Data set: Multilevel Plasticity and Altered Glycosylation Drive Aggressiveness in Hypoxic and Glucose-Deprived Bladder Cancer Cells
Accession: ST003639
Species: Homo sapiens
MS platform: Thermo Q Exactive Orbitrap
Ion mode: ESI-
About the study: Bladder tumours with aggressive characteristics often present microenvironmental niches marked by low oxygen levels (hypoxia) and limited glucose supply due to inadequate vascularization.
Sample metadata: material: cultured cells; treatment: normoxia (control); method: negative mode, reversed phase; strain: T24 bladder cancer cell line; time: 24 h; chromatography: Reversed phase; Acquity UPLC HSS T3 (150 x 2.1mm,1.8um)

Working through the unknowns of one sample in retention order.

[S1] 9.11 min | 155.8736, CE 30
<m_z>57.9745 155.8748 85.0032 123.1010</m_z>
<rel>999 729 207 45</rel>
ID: Likely inorganic or metal-containing ion. A better scan would help confirm this. (p = 0.76)

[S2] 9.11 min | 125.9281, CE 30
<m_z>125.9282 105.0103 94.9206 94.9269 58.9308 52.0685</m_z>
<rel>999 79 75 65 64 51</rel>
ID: Likely inorganic or metal-containing ion. (p = 0.65)

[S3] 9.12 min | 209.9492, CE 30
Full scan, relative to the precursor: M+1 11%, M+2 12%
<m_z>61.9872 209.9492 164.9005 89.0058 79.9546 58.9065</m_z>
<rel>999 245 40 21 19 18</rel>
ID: Likely inorganic or metal-containing ion. (p = 0.65)

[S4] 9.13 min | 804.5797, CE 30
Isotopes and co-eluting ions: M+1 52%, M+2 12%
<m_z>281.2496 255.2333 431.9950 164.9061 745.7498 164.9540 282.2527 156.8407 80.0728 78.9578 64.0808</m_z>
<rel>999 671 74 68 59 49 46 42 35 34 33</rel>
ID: Ion formula C43H83NO10P-; adduct and structure open. A better scan would help confirm this.

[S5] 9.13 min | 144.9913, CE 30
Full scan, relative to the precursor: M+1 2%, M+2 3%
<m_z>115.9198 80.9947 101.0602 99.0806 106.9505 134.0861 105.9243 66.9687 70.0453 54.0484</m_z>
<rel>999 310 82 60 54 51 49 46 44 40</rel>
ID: Best ion formula, uncertain: C3HF4O2-. Some main peaks are unassigned, so the spectrum may be mixed.

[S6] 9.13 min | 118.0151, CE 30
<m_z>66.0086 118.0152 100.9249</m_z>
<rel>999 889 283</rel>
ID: Ion formula C3H4NO4-; adduct and structure open. A better scan would help confirm this. The spectrum may be mixed.

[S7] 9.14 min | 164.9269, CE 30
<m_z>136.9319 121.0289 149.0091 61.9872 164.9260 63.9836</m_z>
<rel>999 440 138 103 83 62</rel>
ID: Likely inorganic or metal-containing ion. (p = 0.80)

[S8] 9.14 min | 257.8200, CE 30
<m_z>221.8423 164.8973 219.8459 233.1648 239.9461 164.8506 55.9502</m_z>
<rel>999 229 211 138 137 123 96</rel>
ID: Likely inorganic or metal-containing ion. (p = 0.65)

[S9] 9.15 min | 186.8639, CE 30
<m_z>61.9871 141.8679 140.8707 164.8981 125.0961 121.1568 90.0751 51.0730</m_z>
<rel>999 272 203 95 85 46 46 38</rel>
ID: Likely inorganic or metal-containing ion. (p = 0.80) The spectrum may be mixed.

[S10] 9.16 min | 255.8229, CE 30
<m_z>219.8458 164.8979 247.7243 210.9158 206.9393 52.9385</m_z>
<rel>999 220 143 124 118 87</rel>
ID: Likely inorganic or metal-containing ion. (p = 0.65)

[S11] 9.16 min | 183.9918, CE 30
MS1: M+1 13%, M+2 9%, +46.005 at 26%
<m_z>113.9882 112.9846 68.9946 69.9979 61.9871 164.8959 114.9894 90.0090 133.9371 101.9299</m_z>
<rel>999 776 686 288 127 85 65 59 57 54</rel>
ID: Ion formula C3HF6O2-; adduct and structure open. What was isolated is the M+1 isotope of that ion. (p = 0.90)

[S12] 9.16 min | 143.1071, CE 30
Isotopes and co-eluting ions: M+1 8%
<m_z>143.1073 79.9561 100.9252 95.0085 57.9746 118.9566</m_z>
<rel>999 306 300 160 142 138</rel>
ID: Likely inorganic or metal-containing ion. A better scan would help confirm this. (p = 0.78)

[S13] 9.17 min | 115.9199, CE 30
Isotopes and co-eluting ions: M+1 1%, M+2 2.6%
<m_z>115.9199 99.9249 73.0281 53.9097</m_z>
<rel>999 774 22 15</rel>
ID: Likely inorganic or metal-containing ion. A better scan would help confirm this. (p = 0.78)

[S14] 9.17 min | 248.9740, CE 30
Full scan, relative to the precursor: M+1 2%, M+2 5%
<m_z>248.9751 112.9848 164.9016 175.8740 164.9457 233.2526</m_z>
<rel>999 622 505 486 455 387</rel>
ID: Likely inorganic or metal-containing ion. (p = 0.65)

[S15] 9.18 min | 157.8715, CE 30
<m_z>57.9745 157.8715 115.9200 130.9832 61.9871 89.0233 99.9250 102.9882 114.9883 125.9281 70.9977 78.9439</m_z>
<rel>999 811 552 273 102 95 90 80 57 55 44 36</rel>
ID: Likely inorganic or metal-containing ion. (p = 0.80) The spectrum may be mixed.
